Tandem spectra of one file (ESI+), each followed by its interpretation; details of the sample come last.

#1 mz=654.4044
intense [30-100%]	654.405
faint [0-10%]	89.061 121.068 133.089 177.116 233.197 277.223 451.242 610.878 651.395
Ion formula probably C31H60NO13+. The call may need more than this one scan. Retention time: 393 s.

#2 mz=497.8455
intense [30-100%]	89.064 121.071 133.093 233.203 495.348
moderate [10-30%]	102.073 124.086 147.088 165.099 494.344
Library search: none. Formula: undetermined. Small ions: 124.086 C6H10N3+. Retention time: 394 s.

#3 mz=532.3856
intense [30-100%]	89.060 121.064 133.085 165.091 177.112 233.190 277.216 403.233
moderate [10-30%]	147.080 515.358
[M+NH4]+ of C28H50O8, probably CC(C)(C)CC(C)(C)c1ccc(OCCOCCOCCOCCOCCOCCOCCO)cc1. Retention time: 403 s.
Peak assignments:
515.358 C28H51O8+
403.233 C20H35O8+
277.216 C18H29O2+
233.190 C16H25O+
165.091 C10H13O2+
147.080 C10H11O+
121.064 C8H9O+
Chance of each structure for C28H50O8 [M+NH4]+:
76% CC(C)(C)CC(C)(C)c1ccc(OCCOCCOCCOCCOCCOCCOCCO)cc1
24% not listed

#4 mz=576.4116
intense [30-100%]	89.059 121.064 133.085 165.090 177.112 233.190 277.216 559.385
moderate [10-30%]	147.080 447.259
Tentatively Anapoe-X-114, CC(C)(C)CC(C)(C)c1ccc(OCCOCCOCCOCCOCCOCCOCCOCCO)cc1 (C30H54O9, [M+NH4]+). Retention time: 403 s.
Peak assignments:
559.385 C30H55O9+
447.259 C22H39O9+
277.216 C18H29O2+
233.190 C16H25O+
177.112 C8H17O4+
165.090 C10H13O2+
147.080 C10H11O+
133.085 C6H13O3+
121.064 C8H9O+
89.059 C4H9O2+
Chance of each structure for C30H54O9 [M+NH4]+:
59% Anapoe-X-114, CC(C)(C)CC(C)(C)c1ccc(OCCOCCOCCOCCOCCOCCOCCOCCO)cc1
41% not listed

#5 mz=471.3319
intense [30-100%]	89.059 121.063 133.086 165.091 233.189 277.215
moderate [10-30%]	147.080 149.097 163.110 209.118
Ion formula probably C26H47O7+. This ion alone may not settle the call. Retention time: 405 s.
Peak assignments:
277.215 C18H29O2+
233.189 C16H25O+
165.091 C10H13O2+
147.080 C10H11O+
121.063 C8H9O+

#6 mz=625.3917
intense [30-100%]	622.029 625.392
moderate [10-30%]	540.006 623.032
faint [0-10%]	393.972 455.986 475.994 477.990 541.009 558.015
Composition C32H58NaO10+; not identified further. This ion alone may not settle the call. Some main peaks are unassigned, so the spectrum may be mixed. Retention time: 407 s.

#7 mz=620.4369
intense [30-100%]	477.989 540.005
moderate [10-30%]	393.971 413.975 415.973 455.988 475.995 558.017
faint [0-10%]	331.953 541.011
Composition C32H62NO10+; not identified further. This scan alone may not settle the call. Some main peaks are unassigned, so the spectrum may be mixed. Retention time: 408 s.

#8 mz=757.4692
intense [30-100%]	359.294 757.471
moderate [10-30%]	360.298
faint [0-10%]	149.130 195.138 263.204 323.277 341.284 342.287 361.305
Likely formula C38H70O13 ([M+Na]+, ion C38H70NaO13+). This ion alone may not settle the call. Retention time: 410 s.
Peak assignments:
757.471 C38H70NaO13+ precursor
361.305 C22H42NaO2+
359.294 C24H39O2+
341.284 C24H37O+
195.138 C12H19O2+

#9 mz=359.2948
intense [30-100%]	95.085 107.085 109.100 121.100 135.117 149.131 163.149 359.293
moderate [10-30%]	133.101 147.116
Tentatively Lithocholic acid, CC(CCC(=O)O)C1CCC2C3CCC4CC(O)CCC4(C)C3CCC12C (C24H40O3, [M+H-H2O]+). Retention time: 410 s.
Peak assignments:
359.293 C24H39O2+ precursor
149.131 C11H17+
147.116 C11H15+
135.117 C10H15+
133.101 C10H13+
121.100 C9H13+
109.100 C8H13+
107.085 C8H11+
95.085 C7H11+
Chance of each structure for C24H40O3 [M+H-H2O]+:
60% Lithocholic acid, CC(CCC(=O)O)C1CCC2C3CCC4CC(O)CCC4(C)C3CCC12C
4% CC(CCC(=O)O)C1CCC2C3CCC4CCCC(O)C4(C)C3CCC12C
3% 7alpha-Hydroxy-5beta-cholan-24-oic Acid, CC(CCC(=O)O)C1CCC2C3C(O)CC4CCCCC4(C)C3CCC12C
33% not listed

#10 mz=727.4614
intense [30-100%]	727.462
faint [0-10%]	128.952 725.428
Ion formula probably C37H68NaO12+. This scan alone may not settle the call. Retention time: 415 s.

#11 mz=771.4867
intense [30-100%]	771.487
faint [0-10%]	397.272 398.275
Tentatively CCCCCCCCCc1ccc(OCCOCCOCCOCCOCCOCCOCCOCCOCCOCCOCCOCCO)cc1 or a related isomer (C39H72O13, [M+Na]+). Likely class: Phenol ethers. This ion alone may not settle the call. Retention time: 418 s.
Peak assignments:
771.487 C39H72NaO13+ precursor
397.272 C26H37O3+

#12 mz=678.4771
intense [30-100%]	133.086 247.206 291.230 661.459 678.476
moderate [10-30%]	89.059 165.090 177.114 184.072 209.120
Ion formula probably C35H68NO11+. Retention time: 419 s.
Peak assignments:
678.476 C35H68NO11+ precursor
291.230 C19H31O2+
247.206 C17H27O+
209.120 C15H15N+•
184.072 C9H12O4+•
177.114 C11H15NO+•
165.090 C10H13O2+
133.086 C6H13O3+
89.059 C4H9O2+

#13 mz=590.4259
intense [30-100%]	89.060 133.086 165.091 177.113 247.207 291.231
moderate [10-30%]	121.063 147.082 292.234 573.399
Tentatively CCCCCCCCCc1ccc(OCCOCCOCCOCCOCCOCCOCCOCCO)cc1 or a related isomer (C31H56O9, [M+NH4]+). This scan alone may not settle the call. Retention time: 420 s.
Peak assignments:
573.399 C31H57O9+
291.231 C19H31O2+
165.091 C10H13O2+
Chance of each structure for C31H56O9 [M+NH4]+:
27% CCCCCCCCCc1ccc(OCCOCCOCCOCCOCCOCCOCCOCCO)cc1
18% CCCCCCC(C)(C)c1ccc(OCCOCCOCCOCCOCCOCCOCCOCCO)cc1
55% not listed

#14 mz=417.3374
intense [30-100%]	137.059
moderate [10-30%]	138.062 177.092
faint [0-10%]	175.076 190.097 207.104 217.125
Ion formula probably C27H45O3+. This scan alone may not settle the call. Retention time: 425 s.
Peak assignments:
137.059 C8H9O2+

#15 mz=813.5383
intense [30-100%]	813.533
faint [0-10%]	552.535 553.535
Ion formula probably C42H78NaO13+. This ion alone may not settle the call. Retention time: 460 s.

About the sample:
Species: Homo sapiens
Mass spectrometer: maXis
Study design: Fecal samples from people with HIV who use opioids and methamphetamine were profiled by untargeted metabolomics. Each sample was run with and without a buffer, alongside blanks and standard mixes. The design mainly compares the two preparations.
Preparation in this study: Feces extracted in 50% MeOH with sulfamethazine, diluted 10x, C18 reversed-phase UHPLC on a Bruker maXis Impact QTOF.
Material: feces
Treatment: with buffer
Clinical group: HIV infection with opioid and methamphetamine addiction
Method: C18 RP-UHPLC, Bruker maXis Impact
Extract: 50% methanol
Data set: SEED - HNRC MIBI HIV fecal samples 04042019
Keywords: CMI, SEED, HIV, fecal, Human
Accession: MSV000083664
